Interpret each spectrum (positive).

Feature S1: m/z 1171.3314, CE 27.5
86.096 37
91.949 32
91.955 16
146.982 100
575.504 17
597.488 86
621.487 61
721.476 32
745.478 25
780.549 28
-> Reads as multiply charged ion. Another ion of the same compound would help confirm this. Confidence 0.90. The spectrum may be mixed. Elutes at 9.2 min.

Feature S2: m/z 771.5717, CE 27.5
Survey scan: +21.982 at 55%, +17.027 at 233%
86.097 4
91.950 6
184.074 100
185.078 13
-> Likely the lipid PC 34:4 (C42H76NO8P, [M+NH4]+). Confidence 0.78. Elutes at 9.2 min.

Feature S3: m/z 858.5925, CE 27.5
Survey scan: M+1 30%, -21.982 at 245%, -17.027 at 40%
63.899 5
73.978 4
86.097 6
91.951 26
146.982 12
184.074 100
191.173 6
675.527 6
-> C50H85NO8P+; most likely C50H84NO8P as [M+H]+. No structure assigned. This scan alone may not settle the call. Confidence 0.82. Elutes at 9.4 min.

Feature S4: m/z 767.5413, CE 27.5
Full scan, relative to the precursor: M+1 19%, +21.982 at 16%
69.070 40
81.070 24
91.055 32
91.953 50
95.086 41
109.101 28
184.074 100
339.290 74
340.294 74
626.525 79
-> The ion is C43H77NO8P+. The selected precursor is its M+1 isotope peak. Confidence 0.97. Elutes at 9.5 min.

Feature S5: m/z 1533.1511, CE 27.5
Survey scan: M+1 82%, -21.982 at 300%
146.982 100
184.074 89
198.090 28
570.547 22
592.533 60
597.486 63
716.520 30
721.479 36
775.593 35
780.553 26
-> Tentative composition C84H164N3O16P2+. Another ion of the same compound would help confirm this. Some main peaks are unassigned, so the spectrum may be mixed. Elutes at 9.6 min.

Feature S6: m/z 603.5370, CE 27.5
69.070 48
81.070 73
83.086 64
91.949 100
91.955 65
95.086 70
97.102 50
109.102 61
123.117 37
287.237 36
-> Tentative composition C39H71O4+. Confidence 0.81. Elutes at 9.6 min.

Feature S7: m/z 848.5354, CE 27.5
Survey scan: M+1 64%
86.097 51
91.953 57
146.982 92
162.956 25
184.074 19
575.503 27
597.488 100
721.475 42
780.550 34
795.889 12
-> Not annotated. Elutes at 9.8 min.

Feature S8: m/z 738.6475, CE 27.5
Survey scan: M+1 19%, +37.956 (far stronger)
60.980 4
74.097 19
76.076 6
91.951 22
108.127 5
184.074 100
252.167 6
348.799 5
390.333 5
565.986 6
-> No annotation. Elutes at 10.0 min.

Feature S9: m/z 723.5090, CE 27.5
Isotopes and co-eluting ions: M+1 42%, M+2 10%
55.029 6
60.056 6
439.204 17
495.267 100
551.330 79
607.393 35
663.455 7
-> Candidate ion formulas, none certain: C39H71N4O6S+ (100% of fragment height). Elutes at 10.1 min.

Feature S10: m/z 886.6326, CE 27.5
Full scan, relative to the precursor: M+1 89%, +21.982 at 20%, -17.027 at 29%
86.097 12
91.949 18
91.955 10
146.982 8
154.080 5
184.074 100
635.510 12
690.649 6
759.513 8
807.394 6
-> C52H89NO8P+; most likely C52H88NO8P as [M+H]+. No structure assigned. Confidence 0.81. Elutes at 10.1 min.

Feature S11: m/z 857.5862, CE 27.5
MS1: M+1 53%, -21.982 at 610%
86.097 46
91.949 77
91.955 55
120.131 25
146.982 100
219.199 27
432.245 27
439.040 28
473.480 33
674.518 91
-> Likely the lipid PC 40:6 (C48H84NO8P, [M+Na]+). The selected precursor is its M+1 isotope peak. Confidence 0.77. Elutes at 10.2 min.

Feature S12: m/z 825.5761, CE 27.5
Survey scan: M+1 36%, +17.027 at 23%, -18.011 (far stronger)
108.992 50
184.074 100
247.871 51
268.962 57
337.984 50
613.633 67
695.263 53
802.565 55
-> Tentative composition C45H82N2O9P+. Confidence 0.59. Elutes at 10.2 min.

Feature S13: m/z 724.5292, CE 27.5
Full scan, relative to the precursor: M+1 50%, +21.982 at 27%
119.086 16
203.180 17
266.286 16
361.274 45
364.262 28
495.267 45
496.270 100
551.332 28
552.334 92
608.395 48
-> The ion is C41H75NO7P+. Some main peaks are unassigned, so the spectrum may be mixed. Elutes at 10.2 min.

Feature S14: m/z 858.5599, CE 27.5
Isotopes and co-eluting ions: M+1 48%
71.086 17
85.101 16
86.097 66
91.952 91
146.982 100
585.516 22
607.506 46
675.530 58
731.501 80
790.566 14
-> No confident match or formula. Elutes at 10.2 min.

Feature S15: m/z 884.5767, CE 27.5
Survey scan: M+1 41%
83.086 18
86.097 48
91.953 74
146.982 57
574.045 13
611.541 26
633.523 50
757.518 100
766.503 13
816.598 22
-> No annotation. Elutes at 10.2 min.

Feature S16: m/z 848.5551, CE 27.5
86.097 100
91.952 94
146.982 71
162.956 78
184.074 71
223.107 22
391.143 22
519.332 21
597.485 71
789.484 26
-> Likely the lipid PC 38:4 (C46H84NO8P, [M+K]+). Another ion of the same compound would help confirm this. Confidence 0.88. Elutes at 10.3 min.

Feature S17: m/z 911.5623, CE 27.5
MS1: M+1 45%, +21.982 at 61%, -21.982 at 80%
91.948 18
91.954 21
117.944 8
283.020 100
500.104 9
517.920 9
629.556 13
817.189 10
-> C47H85NaO13P+; most likely C47H85O13P as [M+Na]+. No structure assigned. Confidence 0.84. Elutes at 10.4 min.

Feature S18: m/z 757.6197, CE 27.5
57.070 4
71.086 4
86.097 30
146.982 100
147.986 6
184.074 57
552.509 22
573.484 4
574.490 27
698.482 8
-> The ion is C43H86N2O6P+. The spectrum may be mixed. Elutes at 10.4 min.

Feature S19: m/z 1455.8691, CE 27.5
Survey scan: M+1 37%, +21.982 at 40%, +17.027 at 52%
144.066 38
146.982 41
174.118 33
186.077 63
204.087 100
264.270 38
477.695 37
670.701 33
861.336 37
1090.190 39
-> Tentative composition C71H128N3O27+. The selected precursor is its M+1 isotope peak. Elutes at 10.5 min.

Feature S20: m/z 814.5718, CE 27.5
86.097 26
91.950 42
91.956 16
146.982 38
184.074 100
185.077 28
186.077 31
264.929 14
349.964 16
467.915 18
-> The ion is C46H82NNaO7P+. Another ion of the same compound would help confirm this. The spectrum may be mixed. Elutes at 10.5 min.

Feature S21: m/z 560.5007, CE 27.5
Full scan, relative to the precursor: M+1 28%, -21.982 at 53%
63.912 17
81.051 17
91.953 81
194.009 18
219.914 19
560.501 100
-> Reads as inorganic or metal-containing ion. Confidence 0.65. Elutes at 10.5 min.

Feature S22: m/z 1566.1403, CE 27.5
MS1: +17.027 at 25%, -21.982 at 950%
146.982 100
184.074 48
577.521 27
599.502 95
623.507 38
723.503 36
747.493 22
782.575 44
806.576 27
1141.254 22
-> The ion is C86H164N2NaO16P2+. Another ion of the same compound would help confirm this. Some main peaks are unassigned, so the spectrum may be mixed. Elutes at 10.6 min.

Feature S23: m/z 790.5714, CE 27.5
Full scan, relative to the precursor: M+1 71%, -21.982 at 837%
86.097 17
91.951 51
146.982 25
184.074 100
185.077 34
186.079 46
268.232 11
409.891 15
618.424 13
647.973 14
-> Tentative composition C44H82NNaO7P+. Another ion of the same compound would help confirm this. Confidence 0.79. Elutes at 10.6 min.

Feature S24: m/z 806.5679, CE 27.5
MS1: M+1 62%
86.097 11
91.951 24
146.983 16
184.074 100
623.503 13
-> C46H81NO8P+; most likely C46H80NO8P as [M+H]+. No structure assigned. Confidence 0.90. Elutes at 10.7 min.

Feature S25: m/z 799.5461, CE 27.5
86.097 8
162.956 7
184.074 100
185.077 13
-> Tentatively the lipid PC O-34:2;O (C42H82NO8P, [M+K]+). The selected precursor is its M+1 isotope peak. Confidence 0.51. The spectrum may be mixed. Elutes at 10.7 min.

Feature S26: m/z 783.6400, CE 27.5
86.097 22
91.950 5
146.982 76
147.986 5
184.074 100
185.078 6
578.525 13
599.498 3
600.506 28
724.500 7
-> C45H88N2O6P+; most likely C45H87N2O6P as [M+H]+. No structure assigned. This scan alone may not settle the call. Confidence 0.91. The spectrum may be mixed. Elutes at 10.9 min.

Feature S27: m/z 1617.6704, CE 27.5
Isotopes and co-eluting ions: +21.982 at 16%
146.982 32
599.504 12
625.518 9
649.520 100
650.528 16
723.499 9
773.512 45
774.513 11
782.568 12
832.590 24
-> Reads as multiply charged ion. Another ion of the same compound would help confirm this. Confidence 0.90. Elutes at 10.9 min.

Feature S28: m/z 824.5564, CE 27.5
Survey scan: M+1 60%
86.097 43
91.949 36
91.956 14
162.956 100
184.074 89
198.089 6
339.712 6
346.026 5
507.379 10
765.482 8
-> Likely the lipid PC 36:2 (C44H84NO8P, [M+K]+). Another ion of the same compound would help confirm this. Confidence 0.89. Elutes at 11.2 min.

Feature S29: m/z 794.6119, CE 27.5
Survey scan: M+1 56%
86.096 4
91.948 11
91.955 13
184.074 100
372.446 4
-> C46H85NO7P+; most likely C46H84NO7P as [M+H]+. No structure assigned. Confidence 0.87. Elutes at 11.4 min.

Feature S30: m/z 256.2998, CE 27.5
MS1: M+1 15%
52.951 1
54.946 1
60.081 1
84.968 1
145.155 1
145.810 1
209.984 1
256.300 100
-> The ion is C17H38N+. Elutes at 11.5 min.

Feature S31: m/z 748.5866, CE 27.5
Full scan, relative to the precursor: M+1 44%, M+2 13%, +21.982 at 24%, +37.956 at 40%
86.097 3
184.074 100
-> Likely the lipid PC 33:0 (C41H82NO8P, [M+H]+). This scan alone may not settle the call. Confidence 0.88. Elutes at 11.6 min.

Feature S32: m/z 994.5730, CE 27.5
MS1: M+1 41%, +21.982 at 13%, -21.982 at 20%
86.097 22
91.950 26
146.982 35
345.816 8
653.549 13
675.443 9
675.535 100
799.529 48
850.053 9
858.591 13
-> No annotation. Elutes at 11.8 min.

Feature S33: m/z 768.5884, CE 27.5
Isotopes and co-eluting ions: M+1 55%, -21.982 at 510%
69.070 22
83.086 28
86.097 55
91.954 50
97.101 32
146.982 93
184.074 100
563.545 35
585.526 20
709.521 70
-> Tentative composition C42H84NNaO7P+. Confidence 0.85. Elutes at 11.9 min.

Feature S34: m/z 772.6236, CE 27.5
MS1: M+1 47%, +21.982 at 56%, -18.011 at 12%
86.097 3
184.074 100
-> C44H87NO7P+; most likely C44H86NO7P as [M+H]+. No structure assigned. Confidence 0.83. Elutes at 12.2 min.

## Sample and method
Acquired on: Thermo Q Exactive Orbitrap
Run type: pooled QC
Run details: chromatography: Reversed phase; Thermo Acclaim C30 (150 x 2.1mm,3um); material: Blood (plasma)
Data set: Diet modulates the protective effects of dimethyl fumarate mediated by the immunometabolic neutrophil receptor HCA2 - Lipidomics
